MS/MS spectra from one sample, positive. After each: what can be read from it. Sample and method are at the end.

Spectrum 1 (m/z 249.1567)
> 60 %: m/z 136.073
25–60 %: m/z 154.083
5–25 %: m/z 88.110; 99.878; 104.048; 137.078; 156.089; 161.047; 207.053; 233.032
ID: Composition C12H22N2NaO2+; not identified further. A better scan would help confirm this. Observed at 1.4 min.
Peak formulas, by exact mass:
  136.073 C6H11NNaO+
  154.083 C6H13NNaO2+ (C6H9N lost)

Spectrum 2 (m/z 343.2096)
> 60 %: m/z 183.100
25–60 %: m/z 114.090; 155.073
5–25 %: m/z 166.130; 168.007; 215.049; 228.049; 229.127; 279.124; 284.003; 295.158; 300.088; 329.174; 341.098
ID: Tentative composition C16H32NaO6+. A better scan would help confirm this. Some main peaks are unassigned, so the spectrum may be mixed. Observed at 1.4 min.

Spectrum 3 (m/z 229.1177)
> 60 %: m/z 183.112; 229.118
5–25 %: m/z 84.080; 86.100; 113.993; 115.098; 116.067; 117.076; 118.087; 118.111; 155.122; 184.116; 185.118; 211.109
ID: [M+H]+ of C10H16N2O4; a weak lead is Pyroglutamylvaline, CC(C)C(NC(=O)C1CCC(=O)N1)C(=O)O or something close to it. Observed at 1.4 min.
Possible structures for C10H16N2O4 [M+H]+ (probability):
  Pyroglutamylvaline, CC(C)C(NC(=O)C1CCC(=O)N1)C(=O)O: 57%
  none of these: 43%
Peak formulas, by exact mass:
  84.080 C5H10N+
  118.087 C5H12NO2+
  183.112 C9H15N2O2+ (CH2O2 lost)
  211.109 C10H15N2O3+ (H2O lost)
  229.118 precursor

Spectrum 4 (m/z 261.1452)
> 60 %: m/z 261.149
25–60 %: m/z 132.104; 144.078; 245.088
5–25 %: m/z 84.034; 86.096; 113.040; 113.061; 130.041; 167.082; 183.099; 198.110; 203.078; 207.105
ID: Losses from the precursor: C6H6 to 183.099, C5H7NO3 to 132.104. Low-mass fragments fit 113.061 C6H9O2+, 86.096 C5H12N+. Observed at 1.5 min.

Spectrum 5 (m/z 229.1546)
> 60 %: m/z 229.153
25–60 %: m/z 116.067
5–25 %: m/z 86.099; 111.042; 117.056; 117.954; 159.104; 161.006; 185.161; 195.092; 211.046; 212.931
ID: Tentative composition C11H21N2O3+. A better scan would help confirm this. Observed at 1.6 min.

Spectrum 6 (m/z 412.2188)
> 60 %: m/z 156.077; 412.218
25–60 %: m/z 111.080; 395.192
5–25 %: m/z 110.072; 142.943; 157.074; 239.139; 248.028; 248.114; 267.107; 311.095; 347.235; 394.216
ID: Losses from the precursor: NH3 to 395.192. Observed at 1.7 min.

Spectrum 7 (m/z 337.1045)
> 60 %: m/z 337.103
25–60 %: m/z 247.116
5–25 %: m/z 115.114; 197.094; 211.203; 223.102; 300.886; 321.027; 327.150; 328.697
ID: Tentative composition C18H18NaO5+. Another ion of the same compound would help confirm this. Observed at 1.7 min.

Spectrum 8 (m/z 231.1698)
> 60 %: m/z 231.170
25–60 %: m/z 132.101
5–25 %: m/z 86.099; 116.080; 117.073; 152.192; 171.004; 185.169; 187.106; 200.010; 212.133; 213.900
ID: Tentative composition C11H23N2O3+. Observed at 1.7 min.

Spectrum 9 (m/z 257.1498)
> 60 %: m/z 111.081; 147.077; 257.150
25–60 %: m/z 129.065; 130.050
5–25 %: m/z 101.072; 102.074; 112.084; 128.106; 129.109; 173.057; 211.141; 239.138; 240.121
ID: C12H21N2O4+; most likely C12H20N2O4 as [M+H]+. No structure assigned. Likely class: Carboxylic acids and derivatives. Observed at 1.9 min.
Possible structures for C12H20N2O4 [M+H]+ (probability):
  N(2)-[(2E)-3-methylhex-2-enoyl]-glutamine, CCCC(C)=CC(=O)NC(CCC(N)=O)C(=O)O: 17%
  5-amino-2-(hept-2-enoylamino)-5-oxopentanoic acid, CCCCC=CC(=O)NC(CCC(N)=O)C(=O)O (in silico): 6%
  none of these: 77%
Peak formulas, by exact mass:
  101.072 C4H9N2O+
  111.081 C7H11O+
  128.106 C7H14NO+
  129.065 C5H9N2O2+
  130.050 C5H8NO3+
  147.077 C5H11N2O3+
  173.057 C6H9N2O4+ (C6H12 lost)
  239.138 C12H19N2O3+ (H2O lost)
  240.121 C12H18NO4+ (NH3 lost)
  257.150 precursor

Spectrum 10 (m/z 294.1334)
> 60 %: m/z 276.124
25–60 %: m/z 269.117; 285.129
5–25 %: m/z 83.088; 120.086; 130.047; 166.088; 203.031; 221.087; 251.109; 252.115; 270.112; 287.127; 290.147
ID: Tentative composition C15H20NO5+. Some main peaks are unassigned, so the spectrum may be mixed. Observed at 1.9 min.

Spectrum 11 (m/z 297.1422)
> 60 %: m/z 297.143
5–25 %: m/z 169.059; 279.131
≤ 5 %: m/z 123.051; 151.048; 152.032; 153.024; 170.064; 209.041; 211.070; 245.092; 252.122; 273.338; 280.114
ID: Tentative composition C12H22N2NaO5+. A better scan would help confirm this. Observed at 2.0 min.
Peak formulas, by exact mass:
  123.051 C4H8N2NaO+
  152.032 C5H7NNaO3+
  209.041 C8H10NaO5+ (C4H12N2 lost)
  252.122 C11H19NNaO4+ (CH3NO lost)
  279.131 C12H20N2NaO4+ (H2O lost)
  280.114 C12H19NNaO5+ (NH3 lost)
  297.143 precursor

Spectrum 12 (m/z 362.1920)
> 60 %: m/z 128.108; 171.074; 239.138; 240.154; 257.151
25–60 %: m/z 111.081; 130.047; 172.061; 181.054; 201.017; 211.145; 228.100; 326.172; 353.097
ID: Losses from the precursor: 2 H2O to 326.172. Observed at 2.0 min.

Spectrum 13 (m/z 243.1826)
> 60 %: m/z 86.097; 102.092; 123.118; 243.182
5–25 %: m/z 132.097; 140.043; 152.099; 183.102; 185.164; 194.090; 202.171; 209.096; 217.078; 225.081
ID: Low-mass fragments fit 123.118 C9H15+, 86.097 C5H12N+. Observed at 2.0 min.

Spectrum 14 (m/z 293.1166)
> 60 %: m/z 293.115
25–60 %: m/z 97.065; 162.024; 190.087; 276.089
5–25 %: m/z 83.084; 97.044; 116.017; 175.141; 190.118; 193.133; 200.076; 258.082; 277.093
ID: Losses from the precursor: NH3 to 276.089, H2O + NH3 to 258.082. Low-mass fragments fit 83.084 C6H11+. Candidate ion formulas, none certain: C11H21N2O5S+, score 0.36. Observed at 2.1 min.

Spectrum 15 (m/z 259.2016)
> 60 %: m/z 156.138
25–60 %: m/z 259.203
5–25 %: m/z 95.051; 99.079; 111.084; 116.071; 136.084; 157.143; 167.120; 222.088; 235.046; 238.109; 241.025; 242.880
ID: C13H27N2O3+; most likely C13H26N2O3 as [M+H]+. No structure assigned. A better scan would help confirm this. Observed at 2.2 min.
Peak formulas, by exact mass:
  99.079 C6H11O+
  116.071 C5H10NO2+
  156.138 C9H18NO+
  259.203 precursor

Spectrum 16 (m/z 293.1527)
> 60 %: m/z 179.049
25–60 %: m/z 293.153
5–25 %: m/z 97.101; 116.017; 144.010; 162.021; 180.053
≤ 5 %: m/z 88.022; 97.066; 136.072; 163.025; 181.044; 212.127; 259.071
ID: [M+H]+ of C12H24N2O4S; probably S-(1-hydroxy-3-methylhexan-3-yl)-cysteinylglycine, CCCC(C)(CCO)SCC(N)C(=O)NCC(=O)O or a near isomer. Likely class: Carboxylic acids and derivatives. Observed at 2.2 min.
Possible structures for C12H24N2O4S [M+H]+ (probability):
  S-(1-hydroxy-3-methylhexan-3-yl)-cysteinylglycine, CCCC(C)(CCO)SCC(N)C(=O)NCC(=O)O: 71%
  none of these: 29%
Peak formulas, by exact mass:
  97.101 C7H13+
  116.017 C4H6NOS+
  144.010 C5H6NO2S+
  162.021 C5H8NO3S+
  179.049 C5H11N2O3S+
  293.153 precursor

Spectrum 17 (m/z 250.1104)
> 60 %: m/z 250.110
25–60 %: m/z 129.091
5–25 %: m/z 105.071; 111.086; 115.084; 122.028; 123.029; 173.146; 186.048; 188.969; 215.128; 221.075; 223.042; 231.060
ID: Composition C10H20NO4S+; not identified further. A better scan would help confirm this. Observed at 2.2 min.

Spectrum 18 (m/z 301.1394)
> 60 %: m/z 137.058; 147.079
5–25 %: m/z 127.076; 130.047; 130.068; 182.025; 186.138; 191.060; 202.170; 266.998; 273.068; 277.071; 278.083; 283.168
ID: Tentative composition C13H21N2O6+. Some main peaks are unassigned, so the spectrum may be mixed. Observed at 2.2 min.

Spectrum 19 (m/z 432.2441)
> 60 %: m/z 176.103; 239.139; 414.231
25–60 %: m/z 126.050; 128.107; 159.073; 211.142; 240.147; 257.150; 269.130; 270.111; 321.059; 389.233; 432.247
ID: Losses from the precursor: H2O to 414.231. Observed at 2.2 min.

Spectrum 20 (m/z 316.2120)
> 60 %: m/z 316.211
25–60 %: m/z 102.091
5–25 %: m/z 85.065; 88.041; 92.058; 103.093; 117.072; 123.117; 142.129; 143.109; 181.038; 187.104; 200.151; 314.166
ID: Composition C16H30NO5+; not identified further. A better scan would help confirm this. Observed at 2.2 min.

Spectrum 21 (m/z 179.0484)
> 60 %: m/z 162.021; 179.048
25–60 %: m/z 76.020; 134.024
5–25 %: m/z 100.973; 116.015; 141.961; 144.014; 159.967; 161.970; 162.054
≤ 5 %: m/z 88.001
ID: [M+H]+ of C5H10N2O3S; a weak lead is Cys-gly, NC(CS)C(=O)NCC(=O)O or something close to it. Likely class: Carboxylic acids and derivatives. Observed at 2.2 min.
Possible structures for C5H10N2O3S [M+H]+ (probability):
  Cys-gly, NC(CS)C(=O)NCC(=O)O: 56%
  NC(CS)C(=O)C(N)C(=O)O: 4%
  none of these: 40%
Peak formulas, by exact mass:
  76.020 C2H6NS+
  88.001 C2H2NO3+ (C3H9NS lost)
  116.015 C4H6NOS+ (CH5NO2 lost)
  162.021 C5H8NO3S+ (NH3 lost)
  179.048 precursor

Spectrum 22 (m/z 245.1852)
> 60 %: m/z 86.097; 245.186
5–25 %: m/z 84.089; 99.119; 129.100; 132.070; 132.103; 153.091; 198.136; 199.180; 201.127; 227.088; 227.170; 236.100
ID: C12H25N2O3+; most likely C12H24N2O3 as [M+H]+. No structure assigned. Likely class: Carboxylic acids and derivatives. Observed at 2.2 min.
Possible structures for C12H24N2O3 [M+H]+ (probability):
  Leucylleucine, CC(C)CC(N)C(=O)NC(CC(C)C)C(=O)O: 17%
  H-Leu-Ile-OH, CCC(C)C(NC(=O)C(N)CC(C)C)C(=O)O: 8%
  none of these: 75%
Peak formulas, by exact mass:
  86.097 C5H12N+
  132.103 C6H14NO2+
  153.091 C9H13O2+ (C3H12N2O lost)
  199.180 C11H23N2O+ (CH2O2 lost)
  245.186 precursor

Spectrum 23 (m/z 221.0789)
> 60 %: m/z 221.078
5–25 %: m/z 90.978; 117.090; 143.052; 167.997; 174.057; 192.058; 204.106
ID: Composition C10H14NaO4+; not identified further. Another ion of the same compound would help confirm this. Observed at 2.3 min.

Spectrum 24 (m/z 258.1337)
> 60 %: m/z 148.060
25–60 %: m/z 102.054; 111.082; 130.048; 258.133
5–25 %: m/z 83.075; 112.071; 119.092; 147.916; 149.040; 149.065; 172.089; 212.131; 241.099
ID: C12H20NO5+; most likely C12H19NO5 as [M+H]+. No structure assigned. Likely class: Carboxylic acids and derivatives. Observed at 2.3 min.
Possible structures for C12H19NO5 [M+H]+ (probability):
  2-[[(E)-hept-5-enoyl]amino]pentanedioic acid, CC=CCCCC(=O)NC(CCC(=O)O)C(=O)O: 20%
  2-(hept-6-enoylamino)pentanedioic acid, C=CCCCCC(=O)NC(CCC(=O)O)C(=O)O: 14%
  2-[[(E)-hept-2-enoyl]amino]pentanedioic acid, CCCCC=CC(=O)NC(CCC(=O)O)C(=O)O: 13%
  2-[[(E)-hept-4-enoyl]amino]pentanedioic acid, CCC=CCCC(=O)NC(CCC(=O)O)C(=O)O: 9%
  none of these: 44%
Peak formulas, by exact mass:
  102.054 C4H8NO2+
  111.082 C7H11O+
  130.048 C5H8NO3+
  148.060 C5H10NO4+
  258.133 precursor

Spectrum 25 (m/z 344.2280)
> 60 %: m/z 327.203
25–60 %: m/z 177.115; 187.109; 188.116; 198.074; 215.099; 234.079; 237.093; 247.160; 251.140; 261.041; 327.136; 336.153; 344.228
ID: Composition C14H34NO8+; not identified further. A better scan would help confirm this. Some main peaks are unassigned, so the spectrum may be mixed. Observed at 2.3 min.

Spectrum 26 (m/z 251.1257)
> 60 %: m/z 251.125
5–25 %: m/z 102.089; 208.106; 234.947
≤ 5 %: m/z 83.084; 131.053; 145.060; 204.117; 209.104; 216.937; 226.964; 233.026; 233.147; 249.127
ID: Tentative composition C12H20NaO4+. A better scan would help confirm this. Observed at 2.4 min.

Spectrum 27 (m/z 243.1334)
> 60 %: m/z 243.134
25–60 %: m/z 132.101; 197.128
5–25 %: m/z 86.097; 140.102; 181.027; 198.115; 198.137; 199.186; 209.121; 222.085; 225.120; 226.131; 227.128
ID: C11H19N2O4+; most likely C11H18N2O4 as [M+H]+. No structure assigned. Likely class: Carboxylic acids and derivatives. Observed at 2.4 min.
Possible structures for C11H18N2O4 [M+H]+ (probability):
  Pyroglutamylleucine, CC(C)CC(NC(=O)C1CCC(=O)N1)C(=O)O: 38%
  PyroglutamylIsoleucine, CCC(C)C(NC(=O)C1CCC(=O)N1)C(=O)O: 8%
  none of these: 54%
Peak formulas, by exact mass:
  86.097 C5H12N+
  132.101 C6H14NO2+
  197.128 C10H17N2O2+ (CH2O2 lost)
  243.134 precursor

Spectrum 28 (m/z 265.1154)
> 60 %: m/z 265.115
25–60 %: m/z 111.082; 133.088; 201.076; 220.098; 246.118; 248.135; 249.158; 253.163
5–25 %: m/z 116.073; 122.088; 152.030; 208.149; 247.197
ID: Composition C11H18N2NaO4+; not identified further. Another ion of the same compound would help confirm this. Observed at 2.4 min.

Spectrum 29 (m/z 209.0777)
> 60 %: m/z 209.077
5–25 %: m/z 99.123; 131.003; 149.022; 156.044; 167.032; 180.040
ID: Tentative composition C9H14NaO4+. A better scan would help confirm this. Observed at 2.4 min.

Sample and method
Sample origin: Homo sapiens
Acquired on: maXis
Preparation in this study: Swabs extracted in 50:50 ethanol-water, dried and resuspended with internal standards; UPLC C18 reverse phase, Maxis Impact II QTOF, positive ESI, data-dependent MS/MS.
Material: skin swab, armpit
Clinical group: healthy
Method: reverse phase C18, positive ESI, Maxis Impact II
Time: Week 8
Project: Lululemon clothes study
Tags: clothes, beauty
Accession: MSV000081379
